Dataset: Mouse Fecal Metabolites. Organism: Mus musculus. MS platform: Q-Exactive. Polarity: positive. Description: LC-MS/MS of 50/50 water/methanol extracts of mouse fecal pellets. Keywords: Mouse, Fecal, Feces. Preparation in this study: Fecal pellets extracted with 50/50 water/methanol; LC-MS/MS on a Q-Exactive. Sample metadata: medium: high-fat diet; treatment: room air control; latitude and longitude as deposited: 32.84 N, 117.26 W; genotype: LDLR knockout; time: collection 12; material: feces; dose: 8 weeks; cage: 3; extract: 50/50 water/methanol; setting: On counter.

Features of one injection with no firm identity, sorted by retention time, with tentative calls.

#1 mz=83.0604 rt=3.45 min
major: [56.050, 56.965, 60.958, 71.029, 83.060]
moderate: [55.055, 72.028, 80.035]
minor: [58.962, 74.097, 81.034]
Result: The ion is C4H7N2+. A better scan would help confirm this.

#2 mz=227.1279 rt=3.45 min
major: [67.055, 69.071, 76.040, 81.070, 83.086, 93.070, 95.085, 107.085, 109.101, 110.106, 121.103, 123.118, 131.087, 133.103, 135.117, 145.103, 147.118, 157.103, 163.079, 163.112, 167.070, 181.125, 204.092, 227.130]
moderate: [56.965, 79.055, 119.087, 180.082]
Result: Mass differences fit CH2O2 + H2O to 163.112, C5H8O4 to 95.085, C6H10O4 to 81.070. Low-mass fragments fit 135.117 C10H15+, 119.087 C9H11+, 109.101 C8H13+, 107.085 C8H11+, 95.085 C7H11+, 93.070 C7H9+, 83.086 C6H11+, 81.070 C6H9+, 79.055 C6H7+, 76.040 C2H6NO2+, 69.071 C5H9+, 67.055 C5H7+.

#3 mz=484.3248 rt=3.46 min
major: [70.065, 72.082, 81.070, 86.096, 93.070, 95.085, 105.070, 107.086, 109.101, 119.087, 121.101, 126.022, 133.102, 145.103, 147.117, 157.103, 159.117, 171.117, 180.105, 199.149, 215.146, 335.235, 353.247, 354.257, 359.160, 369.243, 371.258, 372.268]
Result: Low-mass fragments fit 171.117 C13H15+, 159.117 C12H15+, 147.117 C11H15+, 133.102 C10H13+, 121.101 C9H13+, 109.101 C8H13+, 107.086 C8H11+, 105.070 C8H9+, 95.085 C7H11+, 93.070 C7H9+, 86.096 C5H12N+, 81.070 C6H9+, 72.082 C4H10N+, 70.065 C4H8N+. Often a marker: 86.096 (leucine or isoleucine immonium), 70.065 (proline immonium); isomers are possible.

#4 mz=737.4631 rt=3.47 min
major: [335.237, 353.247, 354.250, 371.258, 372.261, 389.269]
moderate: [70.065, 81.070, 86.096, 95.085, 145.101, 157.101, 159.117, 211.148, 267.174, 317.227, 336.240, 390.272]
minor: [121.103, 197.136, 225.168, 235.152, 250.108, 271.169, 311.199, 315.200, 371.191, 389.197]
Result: Low-mass fragments fit 159.117 C12H15+, 157.101 C12H13+, 145.101 C11H13+, 95.085 C7H11+, 86.096 C5H12N+, 81.070 C6H9+, 70.065 C4H8N+.

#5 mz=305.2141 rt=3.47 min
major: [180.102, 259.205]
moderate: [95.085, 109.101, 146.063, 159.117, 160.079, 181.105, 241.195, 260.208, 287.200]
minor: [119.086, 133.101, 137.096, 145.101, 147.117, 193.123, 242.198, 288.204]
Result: Low-mass fragments fit 95.085 C7H11+.

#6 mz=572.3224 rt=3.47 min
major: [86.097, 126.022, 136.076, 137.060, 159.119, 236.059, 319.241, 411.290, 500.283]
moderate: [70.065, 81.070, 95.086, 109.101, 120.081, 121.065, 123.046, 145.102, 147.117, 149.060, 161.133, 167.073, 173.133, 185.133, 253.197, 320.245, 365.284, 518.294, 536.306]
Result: Ion C29H50NO8S+, likely [M+H]+ of C29H49NO8S; structure open.
Annotated peaks: m/z 536.306 C29H46NO6S+ loss of 2 H2O | m/z 518.294 C29H44NO5S+ loss of 3 H2O | m/z 500.283 C29H42NO4S+ loss of H8O4 | m/z 411.290 C27H39O3+ loss of C2H11NO5S | m/z 365.284 C26H37O+ | m/z 253.197 C19H25+ | m/z 236.059 C8H14NO5S+ | m/z 185.133 C14H17+ | m/z 173.133 C13H17+ | m/z 167.073 C12H9N+• | m/z 161.133 C12H17+ | m/z 149.060 C9H9O2+ | m/z 147.117 C11H15+ | m/z 145.102 C11H13+ | m/z 137.060 C8H9O2+ | m/z 136.076 C8H10NO+ | m/z 126.022 C2H8NO3S+ | m/z 121.065 C8H9O+ | m/z 120.081 C8H10N+ | m/z 109.101 C8H13+ | m/z 95.086 C7H11+ | m/z 86.097 C5H12N+ | m/z 81.070 C6H9+ | m/z 70.065 C4H8N+

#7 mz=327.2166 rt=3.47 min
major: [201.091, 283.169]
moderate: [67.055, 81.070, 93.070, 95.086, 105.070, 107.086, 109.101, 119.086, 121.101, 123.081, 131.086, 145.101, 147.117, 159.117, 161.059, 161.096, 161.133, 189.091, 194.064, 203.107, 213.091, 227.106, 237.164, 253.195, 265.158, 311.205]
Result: The ion is C18H31O5+. A better scan would help confirm this. Much of the strong signal is not assigned to this ion.

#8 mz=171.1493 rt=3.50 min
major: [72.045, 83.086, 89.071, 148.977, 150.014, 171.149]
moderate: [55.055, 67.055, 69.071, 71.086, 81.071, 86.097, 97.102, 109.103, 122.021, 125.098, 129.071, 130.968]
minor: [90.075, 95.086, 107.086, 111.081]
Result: [M+H]+ of C9H18N2O; best candidate, uncertain: 3-Cyclohexyl-1,1-dimethylurea, CN(C)C(=O)NC1CCCCC1.
Ranked candidates for C9H18N2O [M+H]+: 3-Cyclohexyl-1,1-dimethylurea, CN(C)C(=O)NC1CCCCC1, p=0.61 | none of these, p=0.39
Annotated peaks: m/z 171.149 precursor | m/z 97.102 C7H13+ loss of C2H6N2O | m/z 89.071 C3H9N2O+ loss of C6H10 | m/z 86.097 C5H12N+ loss of C4H7NO | m/z 83.086 C6H11+ loss of C3H8N2O | m/z 81.071 C6H9+ loss of C3H10N2O | m/z 72.045 C3H6NO+ loss of C6H13N | m/z 71.086 C5H11+ loss of C4H8N2O | m/z 69.071 C5H9+ loss of C4H10N2O | m/z 67.055 C5H7+ loss of C4H12N2O | m/z 55.055 C4H7+ loss of C5H12N2O

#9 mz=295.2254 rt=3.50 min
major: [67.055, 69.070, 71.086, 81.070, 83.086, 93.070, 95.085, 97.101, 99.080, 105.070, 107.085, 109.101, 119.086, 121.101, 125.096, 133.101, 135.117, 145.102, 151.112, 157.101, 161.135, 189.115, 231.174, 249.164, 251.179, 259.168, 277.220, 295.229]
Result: The ion is C18H31O3+. Likely class: Fatty Acyls.
Annotated peaks: m/z 295.229 precursor | m/z 231.174 C16H23O+ loss of C2H8O2 | m/z 157.101 C12H13+ loss of C6H18O3 | m/z 151.112 C10H15O+ loss of C8H16O2 | m/z 145.102 C11H13+ loss of C7H18O3 | m/z 135.117 C10H15+ loss of C8H16O3 | m/z 133.101 C10H13+ loss of C8H18O3 | m/z 125.096 C8H13O+ loss of C10H18O2 | m/z 121.101 C9H13+ loss of C9H18O3 | m/z 119.086 C9H11+ loss of C9H20O3 | m/z 109.101 C8H13+ loss of C10H18O3 | m/z 107.085 C8H11+ loss of C10H20O3 | m/z 105.070 C8H9+ loss of C10H22O3 | m/z 99.080 C6H11O+ loss of C12H20O2 | m/z 97.101 C7H13+ loss of C11H18O3 | m/z 95.085 C7H11+ | m/z 93.070 C7H9+ | m/z 83.086 C6H11+ | m/z 81.070 C6H9+ | m/z 71.086 C5H11+ | m/z 69.070 C5H9+ | m/z 67.055 C5H7+

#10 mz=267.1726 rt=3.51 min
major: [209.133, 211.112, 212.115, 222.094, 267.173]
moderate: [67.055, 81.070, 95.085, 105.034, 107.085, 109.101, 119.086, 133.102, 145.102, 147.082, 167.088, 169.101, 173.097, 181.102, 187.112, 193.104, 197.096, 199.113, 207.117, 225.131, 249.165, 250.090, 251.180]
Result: [M+H-H2O]+ of C19H24O2; best candidate, uncertain: Methyltrienolone, CC1(O)CCC2C3CCC4=CC(=O)CCC4=C3C=CC21C.
Ranked candidates for C19H24O2 [M+H-H2O]+: Methyltrienolone, CC1(O)CCC2C3CCC4=CC(=O)CCC4=C3C=CC21C, p=0.51 | none of these, p=0.49
Annotated peaks: m/z 267.173 precursor | m/z 249.165 C19H21+ loss of H2O | m/z 211.112 C15H15O+ loss of C4H8 | m/z 209.133 C16H17+ loss of C3H6O | m/z 207.117 C16H15+ loss of C3H8O | m/z 199.113 C14H15O+ loss of C5H8 | m/z 197.096 C14H13O+ loss of C5H10 | m/z 187.112 C13H15O+ loss of C6H8 | m/z 181.102 C14H13+ loss of C5H10O | m/z 173.097 C12H13O+ loss of C7H10 | m/z 169.101 C13H13+ loss of C6H10O | m/z 145.102 C11H13+ loss of C8H10O | m/z 133.102 C10H13+ loss of C9H10O | m/z 119.086 C9H11+ loss of C10H12O | m/z 109.101 C8H13+ loss of C11H10O | m/z 107.085 C8H11+ loss of C11H12O | m/z 105.034 C7H5O+ loss of C12H18 | m/z 95.085 C7H11+ loss of C12H12O | m/z 81.070 C6H9+ loss of C13H14O | m/z 67.055 C5H7+

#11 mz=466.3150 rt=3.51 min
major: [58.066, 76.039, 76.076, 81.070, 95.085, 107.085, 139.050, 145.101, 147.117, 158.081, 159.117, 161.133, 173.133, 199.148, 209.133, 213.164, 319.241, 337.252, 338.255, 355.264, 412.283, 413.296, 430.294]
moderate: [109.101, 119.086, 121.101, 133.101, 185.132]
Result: [M+H]+ of C26H43NO6; best candidate, uncertain: glycohyocholic acid, CC(CCC(=O)NCC(=O)O)C1CCC2C3C(O)C(O)C4CC(O)CCC4(C)C3CCC12C.
Ranked candidates for C26H43NO6 [M+H]+: glycohyocholic acid, CC(CCC(=O)NCC(=O)O)C1CCC2C3C(O)C(O)C4CC(O)CCC4(C)C3CCC12C, p=0.66 | none of these, p=0.34
Annotated peaks: m/z 430.294 C26H40NO4+ loss of 2 H2O | m/z 412.283 C26H38NO3+ loss of 3 H2O | m/z 355.264 C24H35O2+ loss of C2H9NO4 | m/z 337.252 C24H33O+ loss of C2H11NO5 | m/z 319.241 C24H31+ loss of C2H13NO6 | m/z 213.164 C16H21+ | m/z 209.133 C16H17+ | m/z 199.148 C15H19+ | m/z 185.132 C14H17+ | m/z 173.133 C13H17+ | m/z 161.133 C12H17+ | m/z 159.117 C12H15+ | m/z 158.081 C7H12NO3+ | m/z 147.117 C11H15+ | m/z 145.101 C11H13+ | m/z 133.101 C10H13+ | m/z 121.101 C9H13+ | m/z 119.086 C9H11+ | m/z 109.101 C8H13+ | m/z 107.085 C8H11+ | m/z 95.085 C7H11+ | m/z 81.070 C6H9+ | m/z 76.076 C3H10NO+ | m/z 76.039 C2H6NO2+ | m/z 58.066 C3H8N+

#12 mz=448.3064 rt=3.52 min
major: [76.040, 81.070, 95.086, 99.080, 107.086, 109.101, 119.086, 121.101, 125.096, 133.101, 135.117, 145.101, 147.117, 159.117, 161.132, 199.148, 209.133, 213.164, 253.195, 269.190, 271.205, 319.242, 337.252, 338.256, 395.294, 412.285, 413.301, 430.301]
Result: The ion is C26H42NO5+. A better scan would help confirm this.
Annotated peaks: m/z 412.285 C26H38NO3+ loss of 2 H2O | m/z 337.252 C24H33O+ loss of C2H9NO4 | m/z 319.242 C24H31+ loss of C2H11NO5 | m/z 271.205 C19H27O+ loss of C7H15NO4 | m/z 269.190 C19H25O+ loss of C7H17NO4 | m/z 253.195 C19H25+ loss of C7H17NO5 | m/z 213.164 C16H21+ | m/z 209.133 C16H17+ | m/z 199.148 C15H19+ | m/z 161.132 C12H17+ | m/z 159.117 C12H15+ | m/z 147.117 C11H15+ | m/z 145.101 C11H13+ | m/z 135.117 C10H15+ | m/z 133.101 C10H13+ | m/z 125.096 C8H13O+ | m/z 121.101 C9H13+ | m/z 119.086 C9H11+ | m/z 109.101 C8H13+ | m/z 107.086 C8H11+ | m/z 99.080 C6H11O+ | m/z 95.086 C7H11+ | m/z 81.070 C6H9+ | m/z 76.040 C2H6NO2+

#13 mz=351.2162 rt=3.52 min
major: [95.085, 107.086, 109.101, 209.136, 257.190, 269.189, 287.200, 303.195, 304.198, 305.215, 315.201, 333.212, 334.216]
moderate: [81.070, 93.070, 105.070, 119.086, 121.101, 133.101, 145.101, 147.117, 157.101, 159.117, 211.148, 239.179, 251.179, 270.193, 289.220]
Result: Mass differences fit CH2O2 + H2O to 287.200. Low-mass fragments fit 159.117 C12H15+, 157.101 C12H13+, 147.117 C11H15+, 145.101 C11H13+, 133.101 C10H13+, 121.101 C9H13+, 119.086 C9H11+, 109.101 C8H13+, 107.086 C8H11+, 105.070 C8H9+, 95.085 C7H11+, 93.070 C7H9+, 81.070 C6H9+.

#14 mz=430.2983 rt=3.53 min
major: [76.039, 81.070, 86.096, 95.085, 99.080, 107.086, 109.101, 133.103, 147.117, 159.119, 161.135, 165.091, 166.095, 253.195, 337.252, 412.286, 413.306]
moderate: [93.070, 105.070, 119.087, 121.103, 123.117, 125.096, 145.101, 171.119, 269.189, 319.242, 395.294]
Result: Low-mass fragments fit 147.117 C11H15+, 145.101 C11H13+, 123.117 C9H15+, 109.101 C8H13+, 107.086 C8H11+, 105.070 C8H9+, 95.085 C7H11+, 93.070 C7H9+, 86.096 C5H12N+, 81.070 C6H9+, 76.039 C2H6NO2+. Often a marker: 86.096 (leucine or isoleucine immonium); isomers are possible.

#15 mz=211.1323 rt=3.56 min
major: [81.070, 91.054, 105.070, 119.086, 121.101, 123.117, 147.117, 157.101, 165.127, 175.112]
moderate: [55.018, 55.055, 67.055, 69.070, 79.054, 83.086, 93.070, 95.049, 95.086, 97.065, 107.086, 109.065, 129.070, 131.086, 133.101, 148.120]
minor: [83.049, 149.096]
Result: A weak lead: FA 12:2;O2, C12H20O4, [M+H-H2O]+.
Annotated peaks: m/z 175.112 C12H15O+ loss of 2 H2O | m/z 165.127 C11H17O+ loss of CH2O2 | m/z 157.101 C12H13+ loss of 3 H2O | m/z 149.096 C10H13O+ loss of C2H6O2 | m/z 147.117 C11H15+ loss of CH2O2 + H2O | m/z 133.101 C10H13+ loss of C2H6O3 | m/z 131.086 C10H11+ loss of C2H8O3 | m/z 129.070 C10H9+ loss of C2H10O3 | m/z 123.117 C9H15+ loss of C3H4O3 | m/z 121.101 C9H13+ loss of C3H6O3 | m/z 119.086 C9H11+ loss of C3H8O3 | m/z 109.065 C7H9O+ loss of C5H10O2 | m/z 107.086 C8H11+ loss of C4H8O3 | m/z 105.070 C8H9+ loss of C4H10O3 | m/z 97.065 C6H9O+ loss of C6H10O2 | m/z 95.086 C7H11+ loss of C5H8O3 | m/z 95.049 C6H7O+ loss of C6H12O2 | m/z 93.070 C7H9+ loss of C5H10O3 | m/z 91.054 C7H7+ loss of C5H12O3 | m/z 83.086 C6H11+ loss of C6H8O3 | m/z 83.049 C5H7O+ loss of C7H12O2 | m/z 81.070 C6H9+ loss of C6H10O3 | m/z 79.054 C6H7+ loss of C6H12O3 | m/z 69.070 C5H9+ loss of C7H10O3 | m/z 67.055 C5H7+ loss of C7H12O3 | m/z 55.055 C4H7+ loss of C8H12O3 | m/z 55.018 C3H3O+ loss of C9H16O2

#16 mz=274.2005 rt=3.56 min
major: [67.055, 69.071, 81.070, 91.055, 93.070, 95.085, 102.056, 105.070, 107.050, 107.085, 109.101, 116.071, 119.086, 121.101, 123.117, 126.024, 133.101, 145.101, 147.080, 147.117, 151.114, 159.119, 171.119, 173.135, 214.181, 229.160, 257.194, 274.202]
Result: Best ion formula, uncertain: C14H28NO4+. A better scan would help confirm this.
Annotated peaks: m/z 274.202 precursor | m/z 214.181 C12H24NO2+ loss of C2H4O2 | m/z 147.117 C11H15+ loss of C3H13NO4 | m/z 147.080 C10H11O+ loss of C4H17NO3 | m/z 145.101 C11H13+ loss of C3H15NO4 | m/z 133.101 C10H13+ loss of C4H15NO4 | m/z 123.117 C9H15+ loss of C5H13NO4 | m/z 121.101 C9H13+ loss of C5H15NO4 | m/z 119.086 C9H11+ loss of C5H17NO4 | m/z 109.101 C8H13+ loss of C6H15NO4 | m/z 107.085 C8H11+ loss of C6H17NO4 | m/z 105.070 C8H9+ loss of C6H19NO4 | m/z 95.085 C7H11+ loss of C7H17NO4 | m/z 93.070 C7H9+ loss of C7H19NO4 | m/z 91.055 C7H7+ loss of C7H21NO4 | m/z 81.070 C6H9+ loss of C8H19NO4 | m/z 69.071 C5H9+ | m/z 67.055 C5H7+

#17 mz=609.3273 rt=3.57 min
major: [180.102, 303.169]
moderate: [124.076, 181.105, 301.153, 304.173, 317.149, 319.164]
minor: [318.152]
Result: Best ion formula, uncertain: C33H45N4O7+.
Annotated peaks: m/z 319.164 C17H23N2O4+ | m/z 317.149 C17H21N2O4+ | m/z 303.169 C17H23N2O3+ | m/z 301.153 C17H21N2O3+ | m/z 180.102 C10H14NO2+ | m/z 124.076 C7H10NO+

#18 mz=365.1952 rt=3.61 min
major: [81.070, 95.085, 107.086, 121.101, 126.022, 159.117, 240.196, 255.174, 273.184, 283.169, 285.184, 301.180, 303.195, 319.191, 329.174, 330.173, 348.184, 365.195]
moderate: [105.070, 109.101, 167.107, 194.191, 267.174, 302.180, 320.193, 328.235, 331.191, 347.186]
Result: Best ion formula, uncertain: C20H29O6+.
Annotated peaks: m/z 365.195 precursor | m/z 347.186 C20H27O5+ loss of H2O | m/z 329.174 C20H25O4+ loss of 2 H2O | m/z 319.191 C19H27O4+ loss of CH2O2 | m/z 303.195 C19H27O3+ loss of CH2O3 | m/z 301.180 C19H25O3+ loss of CH2O2 + H2O | m/z 285.184 C19H25O2+ loss of CH4O4 | m/z 283.169 C19H23O2+ loss of CH6O4 | m/z 273.184 C18H25O2+ loss of C2H4O4 | m/z 267.174 C19H23O+ loss of CH6O5 | m/z 255.174 C18H23O+ loss of C2H6O5 | m/z 167.107 C10H15O2+ loss of C10H14O4 | m/z 159.117 C12H15+ | m/z 121.101 C9H13+ | m/z 109.101 C8H13+ | m/z 107.086 C8H11+ | m/z 105.070 C8H9+ | m/z 95.085 C7H11+ | m/z 81.070 C6H9+

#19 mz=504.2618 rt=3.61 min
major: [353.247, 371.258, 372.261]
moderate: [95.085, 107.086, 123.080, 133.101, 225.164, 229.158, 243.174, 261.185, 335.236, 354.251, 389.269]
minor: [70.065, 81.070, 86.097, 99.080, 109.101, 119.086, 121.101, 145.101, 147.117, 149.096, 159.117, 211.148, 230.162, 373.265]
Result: The ion is C24H42NO8S+.
